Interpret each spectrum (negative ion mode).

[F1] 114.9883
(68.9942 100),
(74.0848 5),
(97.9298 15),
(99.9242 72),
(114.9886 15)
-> Likely inorganic or metal-containing ion. A better scan would help confirm this. The spectrum may be mixed. RT = 32.9 min Energy setting: 21.5.

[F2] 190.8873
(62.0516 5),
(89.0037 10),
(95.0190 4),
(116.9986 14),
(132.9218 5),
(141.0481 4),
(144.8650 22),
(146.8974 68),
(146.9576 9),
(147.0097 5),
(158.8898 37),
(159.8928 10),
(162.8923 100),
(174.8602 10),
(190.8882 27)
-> Likely inorganic or metal-containing ion. RT = 32.9 min Energy setting: 21.5.

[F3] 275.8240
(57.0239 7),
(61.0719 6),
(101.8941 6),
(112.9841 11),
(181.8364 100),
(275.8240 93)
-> Likely inorganic or metal-containing ion. RT = 32.9 min Energy setting: 21.5.

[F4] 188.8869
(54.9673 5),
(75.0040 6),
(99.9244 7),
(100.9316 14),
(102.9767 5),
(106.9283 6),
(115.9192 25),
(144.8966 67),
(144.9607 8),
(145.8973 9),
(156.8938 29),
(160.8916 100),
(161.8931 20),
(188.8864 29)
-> Likely inorganic or metal-containing ion. RT = 32.9 min Energy setting: 21.5.

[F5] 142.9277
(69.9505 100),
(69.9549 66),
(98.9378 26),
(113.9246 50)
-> Likely inorganic or metal-containing ion. A better scan would help confirm this. RT = 32.9 min Energy setting: 21.5.

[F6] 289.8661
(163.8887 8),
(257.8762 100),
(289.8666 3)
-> Likely inorganic or metal-containing ion. A better scan would help confirm this. RT = 32.9 min Energy setting: 21.5.

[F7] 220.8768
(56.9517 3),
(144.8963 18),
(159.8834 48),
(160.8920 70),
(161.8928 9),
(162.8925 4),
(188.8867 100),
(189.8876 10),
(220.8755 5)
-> Likely inorganic or metal-containing ion. RT = 32.9 min Energy setting: 21.5.

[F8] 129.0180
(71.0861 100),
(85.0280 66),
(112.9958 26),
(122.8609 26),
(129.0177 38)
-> Likely inorganic or metal-containing ion. A better scan would help confirm this. The spectrum may be mixed. RT = 32.9 min Energy setting: 21.5.

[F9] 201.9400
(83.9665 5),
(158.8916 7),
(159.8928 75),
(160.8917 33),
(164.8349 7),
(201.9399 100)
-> Likely inorganic or metal-containing ion. RT = 32.9 min Energy setting: 21.5.

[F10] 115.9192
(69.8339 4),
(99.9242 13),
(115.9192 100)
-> Likely inorganic or metal-containing ion. A better scan would help confirm this. RT = 32.9 min Energy setting: 21.5.

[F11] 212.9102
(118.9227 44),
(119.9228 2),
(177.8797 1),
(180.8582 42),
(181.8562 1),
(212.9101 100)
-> Likely inorganic or metal-containing ion. RT = 32.9 min Energy setting: 21.5.

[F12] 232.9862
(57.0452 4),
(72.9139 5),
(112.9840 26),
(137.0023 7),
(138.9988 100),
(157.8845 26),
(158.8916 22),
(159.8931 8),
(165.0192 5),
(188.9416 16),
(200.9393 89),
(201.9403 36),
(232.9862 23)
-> Likely inorganic or metal-containing ion. The spectrum may be mixed. RT = 32.9 min Energy setting: 21.5.

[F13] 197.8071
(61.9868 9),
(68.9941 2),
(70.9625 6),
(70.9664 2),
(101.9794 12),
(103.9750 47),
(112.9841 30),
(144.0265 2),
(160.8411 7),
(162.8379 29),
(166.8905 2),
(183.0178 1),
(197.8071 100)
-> Likely inorganic or metal-containing ion. The spectrum may be mixed. RT = 32.9 min Energy setting: 21.5.

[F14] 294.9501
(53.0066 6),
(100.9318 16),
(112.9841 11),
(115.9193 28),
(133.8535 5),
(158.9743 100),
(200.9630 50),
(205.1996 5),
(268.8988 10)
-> Likely inorganic or metal-containing ion. RT = 32.9 min Energy setting: 21.5.

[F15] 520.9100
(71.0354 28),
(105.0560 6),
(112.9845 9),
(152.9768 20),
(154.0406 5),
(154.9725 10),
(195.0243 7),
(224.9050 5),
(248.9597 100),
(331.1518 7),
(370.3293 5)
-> Likely inorganic or metal-containing ion. RT = 32.9 min Energy setting: 21.5.

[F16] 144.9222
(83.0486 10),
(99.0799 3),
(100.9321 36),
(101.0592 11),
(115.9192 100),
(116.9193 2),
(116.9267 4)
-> Likely inorganic or metal-containing ion. RT = 32.9 min Energy setting: 21.5.

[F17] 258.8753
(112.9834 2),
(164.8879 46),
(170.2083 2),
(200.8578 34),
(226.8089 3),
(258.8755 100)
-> Likely inorganic or metal-containing ion. A better scan would help confirm this. RT = 32.9 min Energy setting: 21.5.

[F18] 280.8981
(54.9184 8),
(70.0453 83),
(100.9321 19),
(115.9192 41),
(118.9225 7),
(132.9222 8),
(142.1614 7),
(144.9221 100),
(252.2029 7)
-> Likely inorganic or metal-containing ion. RT = 32.9 min Energy setting: 21.5.

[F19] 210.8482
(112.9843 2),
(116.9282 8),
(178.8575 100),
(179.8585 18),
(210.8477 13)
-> Likely inorganic or metal-containing ion. RT = 32.9 min Energy setting: 21.5.

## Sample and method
Species: Solanum lycopersicum
MS platform: Thermo Q Exactive Plus Orbitrap
Preparation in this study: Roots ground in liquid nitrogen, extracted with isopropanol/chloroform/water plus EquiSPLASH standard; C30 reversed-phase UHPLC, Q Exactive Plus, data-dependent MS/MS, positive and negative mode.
Method: C30 reversed phase, negative mode
Extract: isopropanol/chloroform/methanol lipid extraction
Treatment: control (no waterlogging)
Material: roots
Strain: Moneymaker
Dataset: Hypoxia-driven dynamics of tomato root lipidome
